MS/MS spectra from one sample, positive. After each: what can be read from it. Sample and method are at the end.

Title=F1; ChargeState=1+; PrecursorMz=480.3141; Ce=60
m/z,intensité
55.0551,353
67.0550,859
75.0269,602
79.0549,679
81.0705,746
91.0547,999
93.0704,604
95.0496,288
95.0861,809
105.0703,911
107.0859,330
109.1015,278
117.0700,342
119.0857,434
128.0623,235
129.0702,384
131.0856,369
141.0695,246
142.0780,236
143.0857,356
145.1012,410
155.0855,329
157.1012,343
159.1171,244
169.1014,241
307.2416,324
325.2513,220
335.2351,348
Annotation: C27H46NO4S+; most likely C27H45NO4S as [M+H]+. No structure assigned. RT 314 s.
Chance of each structure for C27H45NO4S [M+H]+: CSCCNC(=O)CCC(C)C1CCC2C3C(O)CC4CC(O)CCC4(C)C3CC(=O)C12C (in silico), p=0.16; CSCCNC(=O)CCC(C)C1CCC2C3C(=O)C(O)C4CC(O)CCC4(C)C3CCC12C (in silico), p=0.04; not listed, p=0.80
Peak formulas, by exact mass: 55.0551 = C4H7+; 67.0550 = C5H7+; 75.0269 = C3H7S+; 79.0549 = C6H7+; 81.0705 = C6H9+; 91.0547 = C7H7+; 93.0704 = C7H9+; 95.0496 = C6H7O+; 95.0861 = C7H11+; 105.0703 = C8H9+; 107.0859 = C8H11+; 109.1015 = C8H13+; 117.0700 = C9H9+; 119.0857 = C9H11+; 128.0623 = C10H8+•; 129.0702 = C10H9+; 131.0856 = C10H11+; 141.0695 = C11H9+; 142.0780 = C11H10+•; 143.0857 = C11H11+; 145.1012 = C11H13+; 155.0855 = C12H11+; 157.1012 = C12H13+; 159.1171 = C12H15+; 169.1014 = C13H13+

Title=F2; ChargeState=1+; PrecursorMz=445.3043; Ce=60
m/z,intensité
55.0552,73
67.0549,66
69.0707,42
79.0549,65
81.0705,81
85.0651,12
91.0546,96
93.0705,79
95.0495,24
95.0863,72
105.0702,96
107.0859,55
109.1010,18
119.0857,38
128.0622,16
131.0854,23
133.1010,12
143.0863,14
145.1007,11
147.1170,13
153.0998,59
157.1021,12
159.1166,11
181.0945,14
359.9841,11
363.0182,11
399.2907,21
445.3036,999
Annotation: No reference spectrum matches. Formula: undetermined. Fragments with one fitting formula: 157.1021 C12H13+, 147.1170 C11H15+, 143.0863 C11H11+, 119.0857 C9H11+, 107.0859 C8H11+, 105.0702 C8H9+, 95.0863 C7H11+, 95.0495 C6H7O+, 93.0705 C7H9+, 91.0546 C7H7+, 85.0651 C5H9O+, 81.0705 C6H9+, 79.0549 C6H7+, 69.0707 C5H9+, 67.0549 C5H7+. Possible markers: 91.0546 (benzyl or tropylium). RT 314 s.

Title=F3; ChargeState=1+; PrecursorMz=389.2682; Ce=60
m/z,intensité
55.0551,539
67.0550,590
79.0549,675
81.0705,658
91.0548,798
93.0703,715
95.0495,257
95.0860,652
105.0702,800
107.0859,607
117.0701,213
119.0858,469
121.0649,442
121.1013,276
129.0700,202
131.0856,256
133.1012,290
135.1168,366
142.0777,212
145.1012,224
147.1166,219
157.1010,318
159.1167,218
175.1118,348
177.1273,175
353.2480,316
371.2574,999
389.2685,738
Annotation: Composition C24H37O4+; not identified further. RT 316 s.
Chance of each structure for C24H36O4 [M+H]+: 3beta-Hydroxy-7-oxochol-5-en-24-oic Acid, CC(CCC(=O)O)C1CCC2C3C(=O)C=C4CC(O)CCC4(C)C3CCC12C, p=0.10; 3,6-Diketocholanic acid, CC(CCC(=O)O)C1CCC2C3CC(=O)C4CC(=O)CCC4(C)C3CCC12C, p=0.07; 3beta-Hydroxy-11-oxo-5beta-chol-8-en-24-oic Acid, CC(CCC(=O)O)C1CCC2C3=C(C(=O)CC21C)C1(C)CCC(O)CC1CC3, p=0.04; not listed, p=0.79
Peak formulas, by exact mass: 55.0551 = C4H7+; 67.0550 = C5H7+; 79.0549 = C6H7+; 81.0705 = C6H9+; 91.0548 = C7H7+; 93.0703 = C7H9+; 95.0495 = C6H7O+; 95.0860 = C7H11+; 105.0702 = C8H9+; 107.0859 = C8H11+; 117.0701 = C9H9+; 119.0858 = C9H11+; 121.0649 = C8H9O+; 121.1013 = C9H13+; 129.0700 = C10H9+; 131.0856 = C10H11+; 133.1012 = C10H13+; 135.1168 = C10H15+; 142.0777 = C11H10+•; 145.1012 = C11H13+; 147.1166 = C11H15+; 157.1010 = C12H13+; 159.1167 = C12H15+; 175.1118 = C12H15O+; 177.1273 = C12H17O+; 353.2480 = C24H33O2+ (2 H2O lost); 389.2685 = precursor

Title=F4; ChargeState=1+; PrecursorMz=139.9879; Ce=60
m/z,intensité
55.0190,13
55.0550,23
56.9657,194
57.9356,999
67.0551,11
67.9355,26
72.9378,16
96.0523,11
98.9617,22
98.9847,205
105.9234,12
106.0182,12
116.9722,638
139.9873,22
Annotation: Likely inorganic or metal-containing ion. RT 318 s.

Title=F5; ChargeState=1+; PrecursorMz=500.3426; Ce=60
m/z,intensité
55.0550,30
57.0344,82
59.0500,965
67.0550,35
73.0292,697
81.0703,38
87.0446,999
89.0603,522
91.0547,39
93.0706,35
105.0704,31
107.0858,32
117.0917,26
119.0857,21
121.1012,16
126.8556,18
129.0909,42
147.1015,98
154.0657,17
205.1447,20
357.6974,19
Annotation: Ion formula probably C23H50NO10+. This spectrum alone may not be enough to confirm it. RT 320 s.
Chance of each structure for C23H46O10 [M+NH4]+: CCCCCCC(=O)OCCOCCOCCOCCOCCOCCOCCOCCO, p=0.27; not listed, p=0.73
Peak formulas, by exact mass: 57.0344 = C3H5O+; 59.0500 = C3H7O+; 73.0292 = C3H5O2+; 87.0446 = C4H7O2+; 89.0603 = C4H9O2+; 129.0909 = C7H13O2+; 147.1015 = C7H15O3+

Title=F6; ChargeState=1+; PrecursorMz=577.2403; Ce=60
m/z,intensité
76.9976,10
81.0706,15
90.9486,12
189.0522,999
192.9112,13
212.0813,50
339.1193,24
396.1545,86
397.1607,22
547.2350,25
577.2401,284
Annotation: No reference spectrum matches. Formula: undetermined. RT 327 s.

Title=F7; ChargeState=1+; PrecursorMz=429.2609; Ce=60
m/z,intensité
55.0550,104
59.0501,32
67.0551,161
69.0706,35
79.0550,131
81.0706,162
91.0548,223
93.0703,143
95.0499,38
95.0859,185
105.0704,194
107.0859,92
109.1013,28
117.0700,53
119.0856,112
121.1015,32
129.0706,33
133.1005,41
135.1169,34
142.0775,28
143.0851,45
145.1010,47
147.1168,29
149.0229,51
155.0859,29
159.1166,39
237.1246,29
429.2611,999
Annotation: C24H38NaO5+; most likely C24H38O5 as [M+Na]+. No structure assigned. RT 329 s.
Chance of each structure for C24H38O5 [M+Na]+: 3-Dehydrocholic acid, CC(CCC(=O)O)C1CCC2C3C(O)CC4CC(=O)CCC4(C)C3CC(O)C12C, p=0.05; Alfaprostol, COC(=O)CCCC=CCC1C(O)CC(O)C1C#CC(O)CCC1CCCCC1, p=0.04; C=C(C)C(=O)OCCCCCCC=COC=CCCCCCCOC(=O)C(=C)C, p=0.04; not listed, p=0.87
Peak formulas, by exact mass: 55.0550 = C4H7+; 59.0501 = C3H7O+; 67.0551 = C5H7+; 69.0706 = C5H9+; 79.0550 = C6H7+; 81.0706 = C6H9+; 91.0548 = C7H7+; 93.0703 = C7H9+; 95.0499 = C6H7O+; 95.0859 = C7H11+; 105.0704 = C8H9+; 107.0859 = C8H11+; 109.1013 = C8H13+; 117.0700 = C9H9+; 119.0856 = C9H11+; 121.1015 = C9H13+; 129.0706 = C10H9+; 135.1169 = C10H15+; 142.0775 = C11H10+•; 145.1010 = C11H13+; 147.1168 = C11H15+; 155.0859 = C12H11+; 159.1166 = C12H15+; 429.2611 = precursor

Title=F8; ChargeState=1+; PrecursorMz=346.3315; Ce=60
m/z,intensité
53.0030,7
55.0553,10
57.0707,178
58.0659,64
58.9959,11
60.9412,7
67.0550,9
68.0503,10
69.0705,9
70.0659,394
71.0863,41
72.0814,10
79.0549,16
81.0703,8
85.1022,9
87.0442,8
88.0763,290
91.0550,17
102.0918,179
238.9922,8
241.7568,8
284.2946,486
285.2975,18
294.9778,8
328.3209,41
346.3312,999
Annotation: Composition C20H44NO3+; not identified further. RT 331 s.
Peak formulas, by exact mass: 57.0707 = C4H9+; 58.0659 = C3H8N+; 70.0659 = C4H8N+; 71.0863 = C5H11+; 88.0763 = C4H10NO+; 102.0918 = C5H12NO+; 346.3312 = precursor

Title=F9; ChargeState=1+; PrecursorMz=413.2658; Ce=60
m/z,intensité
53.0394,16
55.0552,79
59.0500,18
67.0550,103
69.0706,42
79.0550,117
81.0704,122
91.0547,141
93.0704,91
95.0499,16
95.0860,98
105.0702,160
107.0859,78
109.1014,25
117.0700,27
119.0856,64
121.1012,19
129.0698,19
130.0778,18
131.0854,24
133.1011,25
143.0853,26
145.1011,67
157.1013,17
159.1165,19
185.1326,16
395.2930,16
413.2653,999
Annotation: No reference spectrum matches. Ranked ion formulas (unconfirmed): C24H38NaO4+ (score 0.36, explains 71%). Fragments with one fitting formula: 119.0856 C9H11+, 117.0700 C9H9+, 109.1014 C8H13+, 107.0859 C8H11+, 105.0702 C8H9+, 95.0860 C7H11+, 95.0499 C6H7O+, 93.0704 C7H9+, 91.0547 C7H7+, 81.0704 C6H9+, 79.0550 C6H7+, 69.0706 C5H9+, 67.0550 C5H7+. Possible markers: 91.0547 (benzyl or tropylium). RT 336 s.

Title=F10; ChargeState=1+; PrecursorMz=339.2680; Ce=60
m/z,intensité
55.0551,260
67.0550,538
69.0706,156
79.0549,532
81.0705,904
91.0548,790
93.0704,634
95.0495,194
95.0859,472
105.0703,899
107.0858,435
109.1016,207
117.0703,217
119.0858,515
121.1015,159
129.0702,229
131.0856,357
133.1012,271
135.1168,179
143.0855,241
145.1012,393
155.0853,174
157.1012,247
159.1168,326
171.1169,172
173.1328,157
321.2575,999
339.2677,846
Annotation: Composition C24H35O+; not identified further. RT 338 s.
Peak formulas, by exact mass: 55.0551 = C4H7+; 67.0550 = C5H7+; 69.0706 = C5H9+; 79.0549 = C6H7+; 81.0705 = C6H9+; 91.0548 = C7H7+; 93.0704 = C7H9+; 95.0495 = C6H7O+; 95.0859 = C7H11+; 105.0703 = C8H9+; 107.0858 = C8H11+; 109.1016 = C8H13+; 117.0703 = C9H9+; 119.0858 = C9H11+; 121.1015 = C9H13+; 129.0702 = C10H9+; 131.0856 = C10H11+; 133.1012 = C10H13+; 135.1168 = C10H15+; 143.0855 = C11H11+; 145.1012 = C11H13+; 155.0853 = C12H11+; 157.1012 = C12H13+; 159.1168 = C12H15+; 171.1169 = C13H15+; 173.1328 = C13H17+; 339.2677 = precursor

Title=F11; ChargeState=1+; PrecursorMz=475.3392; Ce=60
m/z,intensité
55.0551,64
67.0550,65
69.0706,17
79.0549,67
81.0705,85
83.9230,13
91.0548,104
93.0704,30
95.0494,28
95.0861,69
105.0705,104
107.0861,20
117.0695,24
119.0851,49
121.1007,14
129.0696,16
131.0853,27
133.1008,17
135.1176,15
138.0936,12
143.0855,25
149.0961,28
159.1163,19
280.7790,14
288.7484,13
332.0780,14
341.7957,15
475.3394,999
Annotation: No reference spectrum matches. Formula: undetermined. Fragments with one fitting formula: 135.1176 C10H15+, 107.0861 C8H11+, 105.0705 C8H9+, 95.0861 C7H11+, 95.0494 C6H7O+, 93.0704 C7H9+, 91.0548 C7H7+, 81.0705 C6H9+, 79.0549 C6H7+, 69.0706 C5H9+. Possible markers: 91.0548 (benzyl or tropylium). RT 342 s.

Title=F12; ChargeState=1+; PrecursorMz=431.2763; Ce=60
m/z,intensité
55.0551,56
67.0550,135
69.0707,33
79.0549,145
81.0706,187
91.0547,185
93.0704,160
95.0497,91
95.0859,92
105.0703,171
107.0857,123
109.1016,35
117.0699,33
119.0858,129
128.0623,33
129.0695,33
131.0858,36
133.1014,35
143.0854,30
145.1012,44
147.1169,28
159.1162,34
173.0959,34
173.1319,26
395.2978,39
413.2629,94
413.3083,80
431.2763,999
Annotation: Tentatively cholic acid, CC(CCC(=O)O)C1CCC2C3C(O)CC4CC(O)CCC4(C)C3CC(O)C12C or a related isomer (C24H40O5, [M+Na]+). Likely class: Steroids and steroid derivatives. RT 342 s.
Chance of each structure for C24H40O5 [M+Na]+: cholic acid, CC(CCC(=O)O)C1CCC2C3C(O)CC4CC(O)CCC4(C)C3CC(O)C12C, p=0.23; Muricholic acid, CC(CCC(=O)O)C1CCC2C3C(O)C(O)C4CC(O)CCC4(C)C3CCC12C, p=0.12; avicholic acid, CC(CCC(=O)O)C1C(O)CC2C3C(O)CC4CC(O)CCC4(C)C3CCC21C, p=0.08; 6a,12a-Dihydroxylithocholic acid, CC(CCC(=O)O)C1CCC2C3CC(O)C4CC(O)CCC4(C)C3CC(O)C12C, p=0.07; Cygnocholic acid, CC(CCC(=O)O)C1CC(O)C2C3C(O)CC4CC(O)CCC4(C)C3CCC12C, p=0.06; not listed, p=0.44
Peak formulas, by exact mass: 55.0551 = C4H7+; 67.0550 = C5H7+; 69.0707 = C5H9+; 79.0549 = C6H7+; 81.0706 = C6H9+; 91.0547 = C7H7+; 93.0704 = C7H9+; 95.0497 = C6H7O+; 95.0859 = C7H11+; 105.0703 = C8H9+; 107.0857 = C8H11+; 109.1016 = C8H13+; 117.0699 = C9H9+; 119.0858 = C9H11+; 128.0623 = C10H8+•; 129.0695 = C10H9+; 131.0858 = C10H11+; 133.1014 = C10H13+; 143.0854 = C11H11+; 145.1012 = C11H13+; 147.1169 = C11H15+; 173.0959 = C12H13O+; 431.2763 = precursor

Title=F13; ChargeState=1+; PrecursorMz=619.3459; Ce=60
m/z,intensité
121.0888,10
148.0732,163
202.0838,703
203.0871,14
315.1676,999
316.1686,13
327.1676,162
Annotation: Likely Stercobilinogen, CCC1C(=O)NC(Cc2[nH]c(Cc3[nH]c(CC4NC(=O)C(C)C4CC)c(C)c3CCC(=O)O)c(CCC(=O)O)c2C)C1C (C33H48N4O6, [M+Na]+). RT 344 s.
Chance of each structure for C33H48N4O6 [M+Na]+: Stercobilinogen, CCC1C(=O)NC(Cc2[nH]c(Cc3[nH]c(CC4NC(=O)C(C)C4CC)c(C)c3CCC(=O)O)c(CCC(=O)O)c2C)C1C, p=0.77; not listed, p=0.23
Peak formulas, by exact mass: 315.1676 = C13H23N4O5+; 327.1676 = C14H23N4O5+

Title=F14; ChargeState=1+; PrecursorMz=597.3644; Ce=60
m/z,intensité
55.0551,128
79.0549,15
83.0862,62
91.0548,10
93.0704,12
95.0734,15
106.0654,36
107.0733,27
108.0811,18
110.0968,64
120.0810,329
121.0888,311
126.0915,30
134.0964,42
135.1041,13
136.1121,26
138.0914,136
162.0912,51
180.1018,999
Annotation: Likely Stercobilinogen, CCC1C(=O)NC(Cc2[nH]c(Cc3[nH]c(CC4NC(=O)C(C)C4CC)c(C)c3CCC(=O)O)c(CCC(=O)O)c2C)C1C (C33H48N4O6, [M+H]+). Another ion of the same compound would help confirm this. RT 346 s.
Peak formulas, by exact mass: 55.0551 = C4H7+; 83.0862 = C6H11+; 110.0968 = C7H12N+; 120.0810 = C8H10N+; 121.0888 = C8H11N+•; 134.0964 = C9H12N+; 138.0914 = C8H12NO+; 162.0912 = C10H12NO+; 180.1018 = C10H14NO2+

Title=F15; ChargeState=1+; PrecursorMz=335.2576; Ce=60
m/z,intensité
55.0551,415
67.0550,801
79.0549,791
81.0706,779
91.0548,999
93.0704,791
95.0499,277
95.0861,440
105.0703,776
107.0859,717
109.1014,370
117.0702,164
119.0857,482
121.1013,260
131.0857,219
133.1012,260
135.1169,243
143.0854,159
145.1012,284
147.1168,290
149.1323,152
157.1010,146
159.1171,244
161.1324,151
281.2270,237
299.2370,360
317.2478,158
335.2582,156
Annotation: Tentatively the lipid MG 18:3 (C21H36O4, [M+H-H2O]+). RT 348 s.
Peak formulas, by exact mass: 55.0551 = C4H7+; 67.0550 = C5H7+; 79.0549 = C6H7+; 81.0706 = C6H9+; 91.0548 = C7H7+; 93.0704 = C7H9+; 95.0499 = C6H7O+; 95.0861 = C7H11+; 105.0703 = C8H9+; 107.0859 = C8H11+; 109.1014 = C8H13+; 117.0702 = C9H9+; 119.0857 = C9H11+; 121.1013 = C9H13+; 131.0857 = C10H11+; 133.1012 = C10H13+; 135.1169 = C10H15+; 143.0854 = C11H11+; 145.1012 = C11H13+; 147.1168 = C11H15+; 149.1323 = C11H17+; 157.1010 = C12H13+; 159.1171 = C12H15+; 161.1324 = C12H17+; 281.2270 = C21H29+ (3 H2O lost); 335.2582 = precursor

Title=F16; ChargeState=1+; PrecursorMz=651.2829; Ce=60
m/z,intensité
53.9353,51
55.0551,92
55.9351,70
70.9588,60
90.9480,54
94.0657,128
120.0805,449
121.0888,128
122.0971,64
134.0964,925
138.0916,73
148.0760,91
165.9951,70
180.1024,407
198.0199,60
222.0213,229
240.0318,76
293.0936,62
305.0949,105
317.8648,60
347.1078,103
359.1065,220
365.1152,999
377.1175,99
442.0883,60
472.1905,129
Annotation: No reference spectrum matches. Formula: undetermined. Fragments with one fitting formula: 148.0760 C9H10NO+, 138.0916 C8H12NO+, 122.0971 C8H12N+, 94.0657 C6H8N+. RT 349 s.

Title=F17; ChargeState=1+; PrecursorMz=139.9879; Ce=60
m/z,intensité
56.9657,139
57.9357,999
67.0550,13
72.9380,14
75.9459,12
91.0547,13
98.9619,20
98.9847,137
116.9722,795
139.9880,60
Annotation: Likely inorganic or metal-containing ion. RT 351 s.

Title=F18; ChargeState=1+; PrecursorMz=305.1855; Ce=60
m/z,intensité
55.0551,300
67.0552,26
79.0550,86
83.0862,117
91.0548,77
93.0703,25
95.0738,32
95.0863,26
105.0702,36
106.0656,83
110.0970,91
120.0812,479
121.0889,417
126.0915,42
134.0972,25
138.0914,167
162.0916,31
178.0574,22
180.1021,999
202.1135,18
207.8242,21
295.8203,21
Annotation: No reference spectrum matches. Formula: undetermined. Fragments with one fitting formula: 138.0914 C8H12NO+, 120.0812 C8H10N+, 110.0970 C7H12N+, 106.0656 C7H8N+, 91.0548 C7H7+, 83.0862 C6H11+, 79.0550 C6H7+. Possible markers: 120.0812 (phenylalanine immonium). RT 353 s.

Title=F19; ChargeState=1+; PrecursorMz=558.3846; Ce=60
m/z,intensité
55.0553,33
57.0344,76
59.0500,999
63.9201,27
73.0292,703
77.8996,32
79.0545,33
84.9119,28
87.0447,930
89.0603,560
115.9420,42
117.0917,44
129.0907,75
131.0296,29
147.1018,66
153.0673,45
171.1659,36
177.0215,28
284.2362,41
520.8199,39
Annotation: Ion formula probably C26H56NO11+. This spectrum alone may not be enough to confirm it. RT 353 s.
Peak formulas, by exact mass: 57.0344 = C3H5O+; 59.0500 = C3H7O+; 73.0292 = C3H5O2+; 87.0447 = C4H7O2+; 89.0603 = C4H9O2+; 117.0917 = C6H13O2+; 129.0907 = C7H13O2+; 147.1018 = C7H15O3+

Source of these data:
Source: Rattus norvegicus
Mass spectrometer: Thermo Q Exactive Orbitrap
Run details: time: 2 weeks; dose: 0.315 g/kg body weight; treatment: Rhododendron molle extract; material: feces; health: CCl4-induced liver fibrosis; chromatography: Reversed phase; ACQUITY UPLC HSS T3 (100 x 2.1mm, 1.8um)
Project: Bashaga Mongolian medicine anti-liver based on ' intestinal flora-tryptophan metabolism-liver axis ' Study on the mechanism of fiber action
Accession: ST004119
